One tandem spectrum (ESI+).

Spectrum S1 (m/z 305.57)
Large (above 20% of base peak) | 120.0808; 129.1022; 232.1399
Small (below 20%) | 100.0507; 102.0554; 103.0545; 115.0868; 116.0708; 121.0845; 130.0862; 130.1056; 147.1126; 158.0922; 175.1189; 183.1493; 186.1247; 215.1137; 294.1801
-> Small ions: 103.0545 C8H7+, 102.0554 C4H8NO2+. Retention time: 2.0 min.

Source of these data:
Organisms in the study include: Homo sapiens, Felis catus
Acquired on: qExactive
Preparation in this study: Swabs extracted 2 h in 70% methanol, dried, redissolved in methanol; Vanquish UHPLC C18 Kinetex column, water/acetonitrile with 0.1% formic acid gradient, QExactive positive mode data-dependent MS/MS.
Extract: 70% methanol swab extract
Method: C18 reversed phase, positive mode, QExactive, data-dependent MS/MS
Data set: Fermentation Festival Samples GNPS
Keywords: Fermentation
